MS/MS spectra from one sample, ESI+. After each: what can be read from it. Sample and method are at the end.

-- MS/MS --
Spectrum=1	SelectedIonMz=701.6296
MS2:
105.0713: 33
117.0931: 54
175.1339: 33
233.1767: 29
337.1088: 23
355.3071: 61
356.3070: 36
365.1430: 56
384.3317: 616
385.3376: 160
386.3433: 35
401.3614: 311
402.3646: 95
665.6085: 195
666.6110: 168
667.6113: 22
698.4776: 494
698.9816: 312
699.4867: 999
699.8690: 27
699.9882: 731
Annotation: Precursor loses 2 H2O to 665.6085. Fragments with one fitting formula: 117.0931 C6H13O2+. RT = 9.1 min

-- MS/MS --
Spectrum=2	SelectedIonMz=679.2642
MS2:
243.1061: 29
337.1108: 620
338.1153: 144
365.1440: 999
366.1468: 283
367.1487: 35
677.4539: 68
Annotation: Candidate ion formulas, none certain: C33H43O15+, score 0.22. RT = 8.7 min

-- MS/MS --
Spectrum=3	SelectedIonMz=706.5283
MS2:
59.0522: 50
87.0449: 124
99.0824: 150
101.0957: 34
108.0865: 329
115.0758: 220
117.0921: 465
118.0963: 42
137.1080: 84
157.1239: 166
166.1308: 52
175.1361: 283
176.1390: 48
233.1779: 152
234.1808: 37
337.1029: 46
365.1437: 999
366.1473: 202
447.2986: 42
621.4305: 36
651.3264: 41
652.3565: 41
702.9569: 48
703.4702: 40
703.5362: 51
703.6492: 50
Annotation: Fragments with one fitting formula: 99.0824 C6H11O+, 87.0449 C4H7O2+. RT = 9.2 min

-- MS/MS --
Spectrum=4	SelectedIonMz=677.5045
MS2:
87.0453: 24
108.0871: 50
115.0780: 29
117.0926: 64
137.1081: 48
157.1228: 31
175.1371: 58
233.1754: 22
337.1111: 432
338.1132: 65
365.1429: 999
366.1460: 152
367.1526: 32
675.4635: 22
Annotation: Ion formula probably C37H70N2NaO7+. This scan alone may not settle the call. RT = 9.0 min

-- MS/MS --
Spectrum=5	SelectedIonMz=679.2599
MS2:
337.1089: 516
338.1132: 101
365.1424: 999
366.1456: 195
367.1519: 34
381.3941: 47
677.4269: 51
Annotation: Candidate ion formulas, none certain: C33H43O15+, score 0.40. RT = 9.4 min

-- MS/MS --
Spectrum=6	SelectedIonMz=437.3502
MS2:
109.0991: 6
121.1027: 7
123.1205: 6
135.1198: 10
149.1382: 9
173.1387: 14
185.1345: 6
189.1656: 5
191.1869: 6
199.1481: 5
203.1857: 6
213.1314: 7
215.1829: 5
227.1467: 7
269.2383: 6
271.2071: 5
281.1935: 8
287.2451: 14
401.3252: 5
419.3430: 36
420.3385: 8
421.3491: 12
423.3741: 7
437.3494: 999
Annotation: Candidate ion formulas, none certain: C24H45N4O3+, score 0.28. Precursor loses H2O to 419.3430. Fragments with one fitting formula: 149.1382 C5H17N4O+, 121.1027 C9H13+. RT = 8.9 min

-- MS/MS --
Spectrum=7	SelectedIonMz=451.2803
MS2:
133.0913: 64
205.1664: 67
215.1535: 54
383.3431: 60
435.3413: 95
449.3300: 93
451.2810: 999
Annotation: Ion formula probably C27H40NaO4+. This ion alone may not settle the call. RT = 7.9 min

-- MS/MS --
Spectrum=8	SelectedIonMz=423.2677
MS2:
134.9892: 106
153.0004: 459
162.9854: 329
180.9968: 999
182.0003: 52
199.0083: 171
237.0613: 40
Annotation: Candidate ion formulas, none certain: C23H39N2O3S+, score 0.14. RT = 7.4 min

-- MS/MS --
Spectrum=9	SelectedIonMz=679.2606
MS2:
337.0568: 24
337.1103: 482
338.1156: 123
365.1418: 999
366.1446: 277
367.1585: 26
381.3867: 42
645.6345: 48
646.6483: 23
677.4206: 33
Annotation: Candidate ion formulas, none certain: C33H43O15+, score 0.40. RT = 9.2 min

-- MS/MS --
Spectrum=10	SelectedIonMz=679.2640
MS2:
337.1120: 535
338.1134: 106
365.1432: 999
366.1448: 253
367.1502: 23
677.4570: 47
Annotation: Candidate ion formulas, none certain: C33H43O15+, score 0.24. RT = 8.7 min

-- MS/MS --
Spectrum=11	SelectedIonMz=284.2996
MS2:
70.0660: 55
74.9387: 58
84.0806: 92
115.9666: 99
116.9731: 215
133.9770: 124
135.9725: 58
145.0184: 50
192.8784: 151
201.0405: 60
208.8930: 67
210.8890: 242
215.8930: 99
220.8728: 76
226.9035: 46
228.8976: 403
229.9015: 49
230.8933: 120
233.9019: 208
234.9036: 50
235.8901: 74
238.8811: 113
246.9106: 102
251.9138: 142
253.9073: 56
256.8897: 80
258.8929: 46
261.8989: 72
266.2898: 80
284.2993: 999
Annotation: Likely inorganic or metal-containing ion. Confidence 0.80. RT = 9.2 min

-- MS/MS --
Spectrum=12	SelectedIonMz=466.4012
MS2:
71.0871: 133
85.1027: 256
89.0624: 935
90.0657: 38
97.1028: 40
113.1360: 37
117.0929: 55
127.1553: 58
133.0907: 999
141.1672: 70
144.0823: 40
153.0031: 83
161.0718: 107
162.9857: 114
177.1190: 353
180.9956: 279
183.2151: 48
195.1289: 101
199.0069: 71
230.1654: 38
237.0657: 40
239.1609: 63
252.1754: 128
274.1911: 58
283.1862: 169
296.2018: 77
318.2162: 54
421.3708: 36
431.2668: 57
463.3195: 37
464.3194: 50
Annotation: Fragments with one fitting formula: 117.0929 C6H13O2+, 85.1027 C6H13+, 71.0871 C5H11+. RT = 7.5 min

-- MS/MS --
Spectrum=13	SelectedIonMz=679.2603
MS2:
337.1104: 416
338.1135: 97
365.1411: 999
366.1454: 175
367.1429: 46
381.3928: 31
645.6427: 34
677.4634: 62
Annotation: Candidate ion formulas, none certain: C33H43O15+, score 0.40; C31H44NaO15+, score 0.12. RT = 9.3 min

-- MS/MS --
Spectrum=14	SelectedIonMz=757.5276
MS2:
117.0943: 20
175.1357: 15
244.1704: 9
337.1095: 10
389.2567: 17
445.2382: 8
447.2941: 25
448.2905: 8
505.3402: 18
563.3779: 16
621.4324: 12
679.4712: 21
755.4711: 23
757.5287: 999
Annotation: Ion formula probably C42H75N2NaO6P+. This ion alone may not settle the call. Confidence 0.87. RT = 9.4 min

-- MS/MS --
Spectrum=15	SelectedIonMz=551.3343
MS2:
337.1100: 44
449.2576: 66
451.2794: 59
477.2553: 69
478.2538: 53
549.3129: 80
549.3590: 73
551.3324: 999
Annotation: Ion formula probably C33H44FN2O4+. This scan alone may not settle the call. Confidence 0.71. RT = 8.4 min.
Chance of each structure for C33H43FN2O4 [M+H]+: 0.27 Cc1nc2c(cc(C3CCC(C)(C)CC3)n2C)c(-c2cc(F)c3c(c2C)CCCO3)c1C(OC(C)(C)C)C(=O)O; 0.73 other
Fragment ions: 551.3324: precursor; 477.2553: C29H34FN2O3+ (loss of C4H10O)

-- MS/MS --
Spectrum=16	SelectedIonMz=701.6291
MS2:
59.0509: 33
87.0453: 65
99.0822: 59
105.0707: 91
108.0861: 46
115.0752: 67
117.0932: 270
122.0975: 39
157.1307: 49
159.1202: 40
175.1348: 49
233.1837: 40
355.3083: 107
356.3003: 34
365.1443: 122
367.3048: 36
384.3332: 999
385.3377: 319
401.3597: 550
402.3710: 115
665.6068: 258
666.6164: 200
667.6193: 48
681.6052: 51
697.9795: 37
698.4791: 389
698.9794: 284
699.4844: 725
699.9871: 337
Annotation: Precursor loses 2 H2O to 665.6068. Fragments with one fitting formula: 99.0822 C6H11O+, 87.0453 C4H7O2+. RT = 9.1 min

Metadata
Source: Homo sapiens
Acquired on: maXis
Preparation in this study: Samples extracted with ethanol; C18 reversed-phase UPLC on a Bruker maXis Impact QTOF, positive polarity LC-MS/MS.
Material: skin swab
Clinical group: healthy late preterm infant
Method: C18 RP-UPLC maXis Impact positive mode
Tags: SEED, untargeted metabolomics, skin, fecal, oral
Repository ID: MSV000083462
